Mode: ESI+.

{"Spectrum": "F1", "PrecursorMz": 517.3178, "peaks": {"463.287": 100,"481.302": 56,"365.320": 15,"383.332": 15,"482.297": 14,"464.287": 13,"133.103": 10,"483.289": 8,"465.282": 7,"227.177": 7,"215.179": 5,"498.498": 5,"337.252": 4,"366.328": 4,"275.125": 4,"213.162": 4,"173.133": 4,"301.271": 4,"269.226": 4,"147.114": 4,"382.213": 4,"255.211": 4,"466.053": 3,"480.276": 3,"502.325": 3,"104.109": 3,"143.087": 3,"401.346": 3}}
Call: C27H49O7S+; most likely C27H48O7S as [M+H]+. No structure assigned. Likely class: Steroids and steroid derivatives. Confidence 0.87. Retention time: 7.3 min.
Peak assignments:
- 133.103: C7H17S+
- 215.179: C16H23+
- 227.177: C17H23+
- 337.252: C21H37OS+
- 365.320: C24H45S+
- 383.332: C24H47OS+
- 463.287: C27H43O4S+
- 465.282: C23H45O7S+

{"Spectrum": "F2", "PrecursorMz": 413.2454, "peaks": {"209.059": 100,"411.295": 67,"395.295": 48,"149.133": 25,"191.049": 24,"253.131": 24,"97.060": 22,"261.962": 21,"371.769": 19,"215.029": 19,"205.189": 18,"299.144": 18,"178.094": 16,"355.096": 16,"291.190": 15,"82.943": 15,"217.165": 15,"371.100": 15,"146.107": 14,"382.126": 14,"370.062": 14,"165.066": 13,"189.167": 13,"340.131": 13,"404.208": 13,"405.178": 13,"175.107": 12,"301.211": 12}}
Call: Not annotated. Retention time: 7.0 min.

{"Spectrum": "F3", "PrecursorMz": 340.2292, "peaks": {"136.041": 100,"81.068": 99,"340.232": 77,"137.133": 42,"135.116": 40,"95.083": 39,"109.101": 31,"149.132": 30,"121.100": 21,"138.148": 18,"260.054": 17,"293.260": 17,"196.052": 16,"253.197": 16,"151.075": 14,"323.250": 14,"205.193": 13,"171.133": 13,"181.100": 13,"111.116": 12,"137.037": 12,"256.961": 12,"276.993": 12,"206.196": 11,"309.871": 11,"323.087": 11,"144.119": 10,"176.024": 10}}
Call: Fragments with one fitting formula: 149.132 C11H17+, 135.116 C10H15+, 111.116 C8H15+, 109.101 C8H13+. Retention time: 7.6 min.

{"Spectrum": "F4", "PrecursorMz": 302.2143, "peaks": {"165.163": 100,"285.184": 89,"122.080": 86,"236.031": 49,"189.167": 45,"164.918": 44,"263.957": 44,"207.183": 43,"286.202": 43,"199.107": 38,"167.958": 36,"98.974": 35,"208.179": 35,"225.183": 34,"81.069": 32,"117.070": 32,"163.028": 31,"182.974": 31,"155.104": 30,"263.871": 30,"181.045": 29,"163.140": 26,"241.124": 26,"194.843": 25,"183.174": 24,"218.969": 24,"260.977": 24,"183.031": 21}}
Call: Tentative composition C16H32NO2S+. Some main peaks are unassigned, so the spectrum may be mixed. Retention time: 7.0 min.

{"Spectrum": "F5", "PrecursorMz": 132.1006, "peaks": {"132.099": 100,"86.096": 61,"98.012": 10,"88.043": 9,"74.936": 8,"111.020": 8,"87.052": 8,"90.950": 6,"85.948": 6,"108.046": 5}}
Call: Mass differences fit CH2O2 to 86.096. Fragments with one fitting formula: 86.096 C5H12N+. Often a marker: 86.096 (leucine or isoleucine immonium); isomers are possible. Tentative formulas, best first: C6H14NO2+ (26% of fragment height). Retention time: 7.0 min.

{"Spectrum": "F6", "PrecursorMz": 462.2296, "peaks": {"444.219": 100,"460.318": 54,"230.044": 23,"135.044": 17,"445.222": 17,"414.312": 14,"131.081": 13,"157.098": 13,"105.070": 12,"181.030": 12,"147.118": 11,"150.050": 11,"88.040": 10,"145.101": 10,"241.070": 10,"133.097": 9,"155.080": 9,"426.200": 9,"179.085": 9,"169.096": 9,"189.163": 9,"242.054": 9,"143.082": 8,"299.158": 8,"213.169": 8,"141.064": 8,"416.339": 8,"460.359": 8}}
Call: Mass differences fit H2O to 444.219. Fragments with one fitting formula: 105.070 C8H9+. Retention time: 7.1 min.

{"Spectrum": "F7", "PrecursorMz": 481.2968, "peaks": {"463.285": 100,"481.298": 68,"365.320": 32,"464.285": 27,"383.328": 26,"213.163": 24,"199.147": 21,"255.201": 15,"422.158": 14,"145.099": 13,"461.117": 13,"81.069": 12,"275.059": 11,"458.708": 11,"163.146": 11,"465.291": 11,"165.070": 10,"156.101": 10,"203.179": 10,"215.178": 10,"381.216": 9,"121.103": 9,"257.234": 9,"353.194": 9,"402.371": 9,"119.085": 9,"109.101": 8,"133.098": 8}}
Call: Tentative composition C27H45O5S+. This spectrum alone may not be enough to confirm it. Confidence 0.51. Retention time: 7.4 min.
Peak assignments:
- 81.069: C6H9+
- 109.101: C8H13+
- 119.085: C9H11+
- 145.099: C11H13+
- 163.146: C12H19+
- 199.147: C15H19+
- 203.179: C15H23+
- 213.163: C16H21+
- 215.178: C16H23+
- 365.320: C24H45S+
- 383.328: C27H43O+
- 463.285: C27H43O4S+
- 481.298: precursor

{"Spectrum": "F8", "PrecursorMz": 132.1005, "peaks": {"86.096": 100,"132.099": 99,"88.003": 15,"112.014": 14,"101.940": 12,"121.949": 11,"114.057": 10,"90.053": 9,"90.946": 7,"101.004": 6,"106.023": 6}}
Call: Mass differences fit CH2O2 to 86.096. Fragments with one fitting formula: 90.053 C3H8NO2+, 86.096 C5H12N+. Often a marker: 86.096 (leucine or isoleucine immonium); isomers are possible. Retention time: 7.6 min.

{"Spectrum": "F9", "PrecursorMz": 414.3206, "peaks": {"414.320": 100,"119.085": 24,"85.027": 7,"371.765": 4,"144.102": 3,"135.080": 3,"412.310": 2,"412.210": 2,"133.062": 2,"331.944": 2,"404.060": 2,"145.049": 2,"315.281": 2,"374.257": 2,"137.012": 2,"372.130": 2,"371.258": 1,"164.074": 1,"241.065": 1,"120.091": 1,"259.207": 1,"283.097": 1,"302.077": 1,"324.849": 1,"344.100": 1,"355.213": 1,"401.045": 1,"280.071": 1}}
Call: Tentative composition C23H44NO5+. A better scan would help confirm this. Confidence 0.81. Retention time: 7.5 min.
Peak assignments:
- 85.027: C4H5O2+
- 119.085: C9H11+
- 135.080: C9H11O+
- 144.102: C7H14NO2+
- 145.049: C6H9O4+
- 414.320: precursor

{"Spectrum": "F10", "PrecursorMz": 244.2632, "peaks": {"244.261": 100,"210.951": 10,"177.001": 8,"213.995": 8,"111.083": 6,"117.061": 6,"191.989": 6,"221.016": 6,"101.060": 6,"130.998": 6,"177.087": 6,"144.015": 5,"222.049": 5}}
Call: Tentative composition C15H34NO+. A better scan would help confirm this. Retention time: 7.2 min.

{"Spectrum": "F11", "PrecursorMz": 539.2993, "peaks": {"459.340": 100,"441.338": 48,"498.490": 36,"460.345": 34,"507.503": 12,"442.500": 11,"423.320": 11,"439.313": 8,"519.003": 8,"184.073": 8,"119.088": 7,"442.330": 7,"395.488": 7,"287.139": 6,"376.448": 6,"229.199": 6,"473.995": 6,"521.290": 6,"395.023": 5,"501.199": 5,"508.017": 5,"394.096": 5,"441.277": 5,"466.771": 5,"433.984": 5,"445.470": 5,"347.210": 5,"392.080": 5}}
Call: C27H48NaO7S+; most likely C27H48O7S as [M+Na]+. No structure assigned. Retention time: 7.3 min.

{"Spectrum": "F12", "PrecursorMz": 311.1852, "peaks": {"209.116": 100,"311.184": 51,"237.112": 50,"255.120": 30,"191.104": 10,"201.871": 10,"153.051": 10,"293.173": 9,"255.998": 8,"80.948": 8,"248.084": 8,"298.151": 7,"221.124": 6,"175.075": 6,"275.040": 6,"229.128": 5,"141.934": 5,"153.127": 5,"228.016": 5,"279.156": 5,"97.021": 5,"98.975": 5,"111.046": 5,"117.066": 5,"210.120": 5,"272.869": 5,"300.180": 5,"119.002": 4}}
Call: Tentative composition C17H27O5+. A better scan would help confirm this. Confidence 0.69. Retention time: 7.1 min.
Peak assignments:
- 153.127: C10H17O+
- 191.104: C12H15O2+
- 209.116: C12H17O3+
- 237.112: C13H17O4+
- 255.120: C13H19O5+
- 279.156: C16H23O4+
- 293.173: C17H25O4+
- 311.184: precursor

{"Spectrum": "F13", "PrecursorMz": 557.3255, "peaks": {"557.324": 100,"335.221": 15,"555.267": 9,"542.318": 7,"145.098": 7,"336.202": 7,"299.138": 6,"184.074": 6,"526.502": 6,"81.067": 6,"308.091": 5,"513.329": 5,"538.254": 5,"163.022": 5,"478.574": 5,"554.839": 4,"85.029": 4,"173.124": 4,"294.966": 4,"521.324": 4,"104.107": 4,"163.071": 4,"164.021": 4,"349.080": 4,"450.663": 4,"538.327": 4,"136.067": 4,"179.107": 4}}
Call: Fragments with one fitting formula: 104.107 C5H14NO+, 85.029 C4H5O2+. Often a marker: 104.107 (choline); isomers are possible. Retention time: 7.1 min.

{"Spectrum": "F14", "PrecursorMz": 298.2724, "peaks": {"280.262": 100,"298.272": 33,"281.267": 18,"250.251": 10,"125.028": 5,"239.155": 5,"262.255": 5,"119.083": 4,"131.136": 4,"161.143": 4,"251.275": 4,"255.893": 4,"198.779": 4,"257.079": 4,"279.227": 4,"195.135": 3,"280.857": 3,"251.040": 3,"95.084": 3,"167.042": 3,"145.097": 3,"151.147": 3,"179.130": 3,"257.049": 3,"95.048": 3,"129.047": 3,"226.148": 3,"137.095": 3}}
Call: C18H36NO2+; most likely C18H35NO2 as [M+H]+. No structure assigned. Confidence 0.82. Retention time: 7.4 min.
Peak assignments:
- 250.251: C17H32N+
- 280.262: C18H34NO+
- 298.272: precursor

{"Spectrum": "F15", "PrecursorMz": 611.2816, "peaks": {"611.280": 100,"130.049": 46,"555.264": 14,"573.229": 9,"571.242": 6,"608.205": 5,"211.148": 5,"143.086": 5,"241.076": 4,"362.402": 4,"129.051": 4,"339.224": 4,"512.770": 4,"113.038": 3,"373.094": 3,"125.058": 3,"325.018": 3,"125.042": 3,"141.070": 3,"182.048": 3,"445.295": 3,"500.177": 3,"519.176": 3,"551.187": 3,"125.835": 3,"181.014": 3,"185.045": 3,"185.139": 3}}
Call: Fragments with one fitting formula: 143.086 C11H11+, 141.070 C11H9+, 130.049 C5H8NO3+, 113.038 C9H5+. Retention time: 7.4 min.

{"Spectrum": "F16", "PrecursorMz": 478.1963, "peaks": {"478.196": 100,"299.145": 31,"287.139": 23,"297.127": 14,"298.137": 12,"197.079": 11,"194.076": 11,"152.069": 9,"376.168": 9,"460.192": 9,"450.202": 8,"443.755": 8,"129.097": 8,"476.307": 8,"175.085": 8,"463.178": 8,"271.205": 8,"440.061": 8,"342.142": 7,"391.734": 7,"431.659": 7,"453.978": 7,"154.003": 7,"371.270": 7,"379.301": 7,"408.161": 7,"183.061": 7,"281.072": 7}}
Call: Tentative composition C26H28N3O6+. A better scan would help confirm this. Retention time: 7.1 min.

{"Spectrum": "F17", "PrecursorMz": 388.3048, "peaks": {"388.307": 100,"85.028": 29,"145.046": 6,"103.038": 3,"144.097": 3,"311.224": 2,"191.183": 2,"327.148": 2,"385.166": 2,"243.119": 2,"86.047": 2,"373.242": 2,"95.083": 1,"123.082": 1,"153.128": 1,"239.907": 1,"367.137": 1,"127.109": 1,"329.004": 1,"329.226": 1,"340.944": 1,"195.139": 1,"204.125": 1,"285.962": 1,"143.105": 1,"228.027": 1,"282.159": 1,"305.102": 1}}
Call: Fragments with one fitting formula: 103.038 C4H7O3+, 85.028 C4H5O2+. Retention time: 7.1 min.

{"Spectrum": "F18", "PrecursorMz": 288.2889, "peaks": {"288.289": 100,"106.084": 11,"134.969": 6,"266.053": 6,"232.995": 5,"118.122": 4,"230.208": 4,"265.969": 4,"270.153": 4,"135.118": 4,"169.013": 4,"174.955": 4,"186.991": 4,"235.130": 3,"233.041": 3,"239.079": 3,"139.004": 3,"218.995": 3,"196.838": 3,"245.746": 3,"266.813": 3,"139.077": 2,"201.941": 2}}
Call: The ion is C17H38NO2+. Retention time: 7.1 min.

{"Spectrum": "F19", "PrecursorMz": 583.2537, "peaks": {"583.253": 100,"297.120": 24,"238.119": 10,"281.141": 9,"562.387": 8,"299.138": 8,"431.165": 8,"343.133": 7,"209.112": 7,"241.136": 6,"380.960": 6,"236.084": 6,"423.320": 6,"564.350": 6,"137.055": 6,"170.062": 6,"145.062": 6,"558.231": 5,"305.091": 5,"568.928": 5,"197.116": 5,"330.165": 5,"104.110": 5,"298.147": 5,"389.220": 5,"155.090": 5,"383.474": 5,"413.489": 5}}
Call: Tentative composition C33H35N4O6+. Confidence 0.57. Retention time: 7.0 min.
Peak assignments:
- 137.055: C3H9N2O4+
- 145.062: C8H7N3+•
- 197.116: C11H17O3+
- 209.112: C7H17N2O5+
- 281.141: C18H19NO2+•
- 297.120: C17H17N2O3+
- 298.147: C21H18N2+•
- 299.138: C17H19N2O3+
- 305.091: C18H13N2O3+
- 330.165: C14H24N3O6+
- 343.133: C26H17N+•
- 389.220: C25H29N2O2+
- 583.253: precursor

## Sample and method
Organism or sample type: Mus musculus
MS platform: maXis
Sample metadata: health: autism spectrum disorder model
Data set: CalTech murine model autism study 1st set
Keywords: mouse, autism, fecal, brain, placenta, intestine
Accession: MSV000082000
